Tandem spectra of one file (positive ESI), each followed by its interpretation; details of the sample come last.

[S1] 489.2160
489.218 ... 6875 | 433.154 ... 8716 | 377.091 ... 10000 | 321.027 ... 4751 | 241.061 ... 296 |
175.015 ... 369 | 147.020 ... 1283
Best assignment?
Tentative composition C23H39O7P2+. Another ion of the same compound would help confirm this. RT 2.1 min.
Assigned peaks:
147.020 C5H8O3P+
377.091 C15H23O7P2+ (C8H16 lost)
433.154 C19H31O7P2+ (C4H8 lost)
489.218 C23H39O7P2+ precursor

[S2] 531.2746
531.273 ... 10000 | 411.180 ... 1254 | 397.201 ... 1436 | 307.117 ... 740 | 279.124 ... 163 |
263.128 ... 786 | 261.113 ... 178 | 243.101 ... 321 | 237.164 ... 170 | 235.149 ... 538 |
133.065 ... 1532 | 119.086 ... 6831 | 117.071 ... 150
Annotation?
Tentative composition C33H39O6+. Another ion of the same compound would help confirm this. RT 2.1 min.
Assigned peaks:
119.086 C9H11+
133.065 C9H9O+
235.149 C18H19+
243.101 C15H15O3+
263.128 C15H19O4+
307.117 C16H19O6+
397.201 C24H29O5+ (C9H10O lost)
411.180 C24H27O6+ (C9H12 lost)
531.273 C33H39O6+ precursor

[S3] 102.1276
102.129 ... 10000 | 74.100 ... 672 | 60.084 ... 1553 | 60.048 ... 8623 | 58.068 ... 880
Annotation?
Tentative composition C6H16N+. RT 2.3 min.

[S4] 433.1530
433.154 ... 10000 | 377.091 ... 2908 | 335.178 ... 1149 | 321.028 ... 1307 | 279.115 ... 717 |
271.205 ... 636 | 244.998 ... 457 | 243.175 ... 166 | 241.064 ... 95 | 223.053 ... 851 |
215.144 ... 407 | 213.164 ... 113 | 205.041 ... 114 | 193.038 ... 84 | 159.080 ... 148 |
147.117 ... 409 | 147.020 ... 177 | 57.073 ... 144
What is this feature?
Tentative composition C24H27NaO4P+. Another ion of the same compound would help confirm this. RT 2.0 min.
Assigned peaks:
147.117 C11H15+
159.080 C11H11O+
215.144 C15H19O+
243.175 C17H23O+ (C7H4NaO3P lost)
244.998 C10H7NaO4P+ (C14H20 lost)
321.028 C16H11NaO4P+ (C8H16 lost)
377.091 C20H19NaO4P+ (C4H8 lost)
433.154 C24H27NaO4P+ precursor

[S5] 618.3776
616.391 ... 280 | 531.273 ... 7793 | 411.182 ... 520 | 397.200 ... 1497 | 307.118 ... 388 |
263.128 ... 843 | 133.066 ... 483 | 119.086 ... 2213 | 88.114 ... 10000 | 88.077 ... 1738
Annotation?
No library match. No confident formula. Fragments with one fitting formula: 119.086 C9H11+, 88.077 C4H10NO+. RT 2.0 min.

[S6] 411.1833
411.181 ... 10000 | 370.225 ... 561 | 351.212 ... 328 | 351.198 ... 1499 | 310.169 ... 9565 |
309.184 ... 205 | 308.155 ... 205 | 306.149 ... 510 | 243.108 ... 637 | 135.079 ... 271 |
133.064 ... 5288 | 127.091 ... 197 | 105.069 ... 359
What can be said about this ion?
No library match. Ranked ion formulas (unconfirmed): C22H27N4O2S+ 0.20. RT 2.2 min.

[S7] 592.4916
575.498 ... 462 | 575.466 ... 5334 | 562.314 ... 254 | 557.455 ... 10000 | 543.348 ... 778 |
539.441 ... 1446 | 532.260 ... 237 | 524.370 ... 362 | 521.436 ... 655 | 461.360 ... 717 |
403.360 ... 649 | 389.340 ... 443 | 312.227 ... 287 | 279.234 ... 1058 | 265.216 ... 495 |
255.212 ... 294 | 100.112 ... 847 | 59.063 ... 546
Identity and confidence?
Ion C36H66NO5+, likely [M+NH4]+ of C36H62O5; structure open. RT 2.4 min.
Assigned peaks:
265.216 C17H29O2+
279.234 C18H31O2+
403.360 C27H47O2+ (C9H19NO3 lost)
521.436 C36H57O2+ (H9NO3 lost)
557.455 C36H61O4+ (H2O + NH3 lost)
575.466 C36H63O5+ (NH3 lost)

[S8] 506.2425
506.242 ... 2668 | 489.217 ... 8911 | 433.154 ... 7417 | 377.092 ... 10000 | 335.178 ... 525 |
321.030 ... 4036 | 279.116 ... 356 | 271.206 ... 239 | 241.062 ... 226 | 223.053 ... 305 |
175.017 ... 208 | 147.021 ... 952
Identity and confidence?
Ion C23H42NO7P2+, likely [M+NH4]+ of C23H38O7P2; structure open. RT 2.0 min.
Assigned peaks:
147.021 C5H8O3P+
321.030 C11H15O7P2+ (C12H27N lost)
335.178 C19H28O3P+ (C4H14NO4P lost)
377.092 C15H23O7P2+ (C8H19N lost)
433.154 C19H31O7P2+ (C4H11N lost)
489.217 C23H39O7P2+ (NH3 lost)
506.242 C23H42NO7P2+ precursor
Candidates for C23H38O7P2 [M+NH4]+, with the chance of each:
CC(C)(C)c1cc(C(C)(C)C)c(OP2OCC3(CO2)COP(=O)(O)OC3)c(C(C)(C)C)c1 (in silico): 18%
something else: 82%

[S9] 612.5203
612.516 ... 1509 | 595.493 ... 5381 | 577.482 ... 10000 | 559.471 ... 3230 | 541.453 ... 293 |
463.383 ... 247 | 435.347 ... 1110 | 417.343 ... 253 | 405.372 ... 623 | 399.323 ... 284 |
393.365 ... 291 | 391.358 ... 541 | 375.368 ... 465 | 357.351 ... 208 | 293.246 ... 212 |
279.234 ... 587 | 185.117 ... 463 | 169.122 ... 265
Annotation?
Ion C36H70NO6+, likely [M+NH4]+ of C36H66O6; structure open. RT 2.0 min.
Assigned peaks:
185.117 C10H17O3+
391.358 C26H47O2+
405.372 C27H49O2+
559.471 C36H63O4+ (2 H2O + NH3 lost)
577.482 C36H65O5+ (H2O + NH3 lost)
595.493 C36H67O6+ (NH3 lost)
612.516 C36H70NO6+ precursor

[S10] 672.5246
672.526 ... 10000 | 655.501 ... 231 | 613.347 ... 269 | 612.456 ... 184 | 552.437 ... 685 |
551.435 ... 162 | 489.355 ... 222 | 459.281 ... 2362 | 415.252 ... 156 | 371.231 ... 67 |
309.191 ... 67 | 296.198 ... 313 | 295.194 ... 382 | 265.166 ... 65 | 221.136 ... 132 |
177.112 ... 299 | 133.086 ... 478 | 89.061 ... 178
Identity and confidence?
Ion C34H74NO11+, likely [M+NH4]+ of C34H70O11; structure open. Likely class: Organooxygen compounds. RT 2.2 min.
Assigned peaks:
133.086 C6H13O3+
177.112 C8H17O4+
295.194 C20H25NO+•
296.198 C17H28O4+•
415.252 C18H39O10+
459.281 C20H43O11+
552.437 C33H60O6+•
655.501 C34H71O11+ (NH3 lost)
672.526 C34H74NO11+ precursor
Candidates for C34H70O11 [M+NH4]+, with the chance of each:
CCCCCCCCCCCCCCOCCOCCOCCOCCOCCOCCOCCOCCOCCOCCO: 35%
CCCCCCCCCCCCC(C)OCCOCCOCCOCCOCCOCCOCCOCCOCCOCCO (in silico): 5%
something else: 60%

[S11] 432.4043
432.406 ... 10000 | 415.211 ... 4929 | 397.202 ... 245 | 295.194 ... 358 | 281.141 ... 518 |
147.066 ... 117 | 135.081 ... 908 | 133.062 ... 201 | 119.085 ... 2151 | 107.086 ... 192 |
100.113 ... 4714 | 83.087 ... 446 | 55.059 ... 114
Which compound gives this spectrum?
Tentative composition C25H54NO4+. RT 2.2 min.
Assigned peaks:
100.113 C6H14N+
119.085 C9H11+
135.081 C9H11O+
432.406 C25H54NO4+ precursor

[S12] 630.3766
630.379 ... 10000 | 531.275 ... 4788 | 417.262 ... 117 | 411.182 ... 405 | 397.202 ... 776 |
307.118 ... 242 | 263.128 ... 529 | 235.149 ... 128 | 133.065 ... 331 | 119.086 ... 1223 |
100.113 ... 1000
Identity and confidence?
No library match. Ranked ion formulas (unconfirmed): C39H52NO6+ 0.41. Fragments with one fitting formula: 119.086 C9H11+. RT 2.3 min.

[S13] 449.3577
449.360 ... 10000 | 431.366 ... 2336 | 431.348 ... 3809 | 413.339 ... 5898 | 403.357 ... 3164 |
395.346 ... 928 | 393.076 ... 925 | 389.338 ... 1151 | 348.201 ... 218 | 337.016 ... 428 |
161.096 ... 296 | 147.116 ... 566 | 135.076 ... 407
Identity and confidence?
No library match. No confident formula. Mass differences fit H2O to 431.348, 2 H2O to 413.339, C2H4O2 to 389.338. Fragments with one fitting formula: 147.116 C11H15+. RT 2.0 min.

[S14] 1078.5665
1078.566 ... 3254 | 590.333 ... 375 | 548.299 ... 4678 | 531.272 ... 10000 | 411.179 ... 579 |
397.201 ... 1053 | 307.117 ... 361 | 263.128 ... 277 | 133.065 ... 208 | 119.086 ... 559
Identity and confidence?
Tentative composition C66H80NO12+. Another ion of the same compound would help confirm this. Much of the strong signal is not assigned to this ion. RT 2.1 min.

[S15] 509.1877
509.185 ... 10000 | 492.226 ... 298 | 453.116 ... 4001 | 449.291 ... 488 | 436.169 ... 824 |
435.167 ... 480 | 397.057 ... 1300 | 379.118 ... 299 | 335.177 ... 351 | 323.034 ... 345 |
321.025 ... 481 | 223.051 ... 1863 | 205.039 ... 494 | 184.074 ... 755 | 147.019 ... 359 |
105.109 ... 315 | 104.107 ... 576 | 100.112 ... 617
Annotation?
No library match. No confident formula. Fragments with one fitting formula: 104.107 C5H14NO+, 100.112 C6H14N+. RT 2.0 min.

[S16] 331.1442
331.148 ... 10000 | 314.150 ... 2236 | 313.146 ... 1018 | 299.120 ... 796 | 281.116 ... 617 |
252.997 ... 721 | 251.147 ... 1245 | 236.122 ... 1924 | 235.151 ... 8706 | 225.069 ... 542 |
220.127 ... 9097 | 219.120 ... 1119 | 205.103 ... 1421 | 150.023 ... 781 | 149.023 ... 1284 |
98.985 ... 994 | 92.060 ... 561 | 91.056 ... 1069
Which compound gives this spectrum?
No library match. Ranked ion formulas (unconfirmed): C18H20FN2O3+ 0.24. RT 2.4 min.

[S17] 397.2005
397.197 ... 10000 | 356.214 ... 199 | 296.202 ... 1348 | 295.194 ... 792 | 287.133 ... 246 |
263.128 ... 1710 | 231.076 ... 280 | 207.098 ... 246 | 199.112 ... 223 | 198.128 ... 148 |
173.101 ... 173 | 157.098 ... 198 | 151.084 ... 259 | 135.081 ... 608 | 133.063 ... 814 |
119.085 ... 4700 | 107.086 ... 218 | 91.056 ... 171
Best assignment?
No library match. No confident formula. Fragments with one fitting formula: 135.081 C9H11O+, 119.085 C9H11+. RT 2.1 min.

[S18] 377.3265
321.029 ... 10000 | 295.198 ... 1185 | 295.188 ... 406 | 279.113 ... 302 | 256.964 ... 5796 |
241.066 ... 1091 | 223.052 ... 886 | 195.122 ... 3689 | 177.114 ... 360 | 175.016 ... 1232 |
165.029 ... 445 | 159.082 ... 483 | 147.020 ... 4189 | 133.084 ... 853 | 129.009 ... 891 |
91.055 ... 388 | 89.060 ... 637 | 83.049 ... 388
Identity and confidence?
Tentative composition C21H45O5+. RT 2.1 min.

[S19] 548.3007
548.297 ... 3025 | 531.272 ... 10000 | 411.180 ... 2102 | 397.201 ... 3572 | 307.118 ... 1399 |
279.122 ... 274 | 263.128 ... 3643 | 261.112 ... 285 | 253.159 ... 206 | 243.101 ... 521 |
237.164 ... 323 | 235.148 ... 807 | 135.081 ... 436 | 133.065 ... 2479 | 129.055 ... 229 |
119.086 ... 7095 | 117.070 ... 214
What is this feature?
Ion C33H42NO6+, likely [M+NH4]+ of C33H38O6; structure open. RT 2.1 min.
Assigned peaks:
119.086 C9H11+
133.065 C9H9O+
135.081 C9H11O+
235.148 C18H19+
243.101 C15H15O3+
263.128 C15H19O4+
307.118 C16H19O6+
397.201 C24H29O5+ (C9H13NO lost)
411.180 C24H27O6+ (C9H15N lost)
531.272 C33H39O6+ (NH3 lost)
548.297 C33H42NO6+ precursor

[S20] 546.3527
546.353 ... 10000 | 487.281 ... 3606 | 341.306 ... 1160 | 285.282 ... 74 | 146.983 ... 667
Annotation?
Probably LPC 18:0, C26H54NO7P, as [M+Na]+. RT 2.2 min.
Assigned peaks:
146.983 C2H5NaO4P+
341.306 C21H41O3+
487.281 C23H45NaO7P+ (C3H9N lost)
546.353 C26H54NNaO7P+ precursor

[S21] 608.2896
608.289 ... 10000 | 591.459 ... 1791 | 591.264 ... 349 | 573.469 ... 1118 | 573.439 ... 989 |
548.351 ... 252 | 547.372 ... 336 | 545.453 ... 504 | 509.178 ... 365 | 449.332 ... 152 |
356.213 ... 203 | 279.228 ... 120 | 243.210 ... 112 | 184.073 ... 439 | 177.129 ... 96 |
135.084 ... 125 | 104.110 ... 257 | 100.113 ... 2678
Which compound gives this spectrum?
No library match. No confident formula. Mass differences fit NH3 to 591.264. Fragments with one fitting formula: 100.113 C6H14N+. RT 2.2 min.

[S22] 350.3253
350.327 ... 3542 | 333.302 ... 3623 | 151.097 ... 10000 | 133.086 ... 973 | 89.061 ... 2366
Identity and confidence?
Tentatively 2-[2-(2-tridecoxyethoxy)ethoxy]ethanol, CCCCCCCCCCCCCOCCOCCOCCO or a related isomer (C19H40O4, [M+NH4]+). RT 2.2 min.
Assigned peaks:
151.097 C6H15O4+ (C13H29N lost)
333.302 C19H41O4+ (NH3 lost)
350.327 C19H44NO4+ precursor
Candidates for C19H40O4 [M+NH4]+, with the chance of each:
2-[2-(2-tridecoxyethoxy)ethoxy]ethanol, CCCCCCCCCCCCCOCCOCCOCCO: 51%
something else: 49%

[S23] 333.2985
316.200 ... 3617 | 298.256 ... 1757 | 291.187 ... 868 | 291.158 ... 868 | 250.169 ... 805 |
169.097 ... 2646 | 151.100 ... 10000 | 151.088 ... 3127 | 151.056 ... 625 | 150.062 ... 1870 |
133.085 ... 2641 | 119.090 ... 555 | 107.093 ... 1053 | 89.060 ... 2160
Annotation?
Composition C19H41O4+; not identified further. This scan alone may not settle the call. RT 2.2 min.

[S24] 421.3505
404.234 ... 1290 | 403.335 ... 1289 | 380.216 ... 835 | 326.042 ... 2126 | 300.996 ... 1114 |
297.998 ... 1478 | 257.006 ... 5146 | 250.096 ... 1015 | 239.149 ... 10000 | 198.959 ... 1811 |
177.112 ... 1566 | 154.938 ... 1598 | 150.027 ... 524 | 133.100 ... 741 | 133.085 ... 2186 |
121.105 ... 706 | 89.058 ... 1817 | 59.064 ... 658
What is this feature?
Tentative composition C23H49O6+. This scan alone may not settle the call. RT 2.0 min.

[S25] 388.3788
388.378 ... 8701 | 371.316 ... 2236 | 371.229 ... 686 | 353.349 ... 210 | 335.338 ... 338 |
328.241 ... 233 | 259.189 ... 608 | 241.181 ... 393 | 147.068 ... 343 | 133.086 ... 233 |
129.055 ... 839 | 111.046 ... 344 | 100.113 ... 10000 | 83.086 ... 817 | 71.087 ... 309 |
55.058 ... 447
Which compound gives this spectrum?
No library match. No confident formula. Fragments with one fitting formula: 129.055 C6H9O3+, 83.086 C6H11+. RT 2.3 min.

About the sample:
Source: Homo sapiens
Study design: Plasma untargeted metabolomics and lipidomics of scleroderma patients at low or high risk of pulmonary arterial hypertension (PAH) compared with healthy controls. High-risk patients underwent catheterization and were classed as normal, borderline or PAH. Blood was drawn at rest and at peak exercise.
Material: plasma
Clinical group: healthy control
Treatment: peak exercise
Method: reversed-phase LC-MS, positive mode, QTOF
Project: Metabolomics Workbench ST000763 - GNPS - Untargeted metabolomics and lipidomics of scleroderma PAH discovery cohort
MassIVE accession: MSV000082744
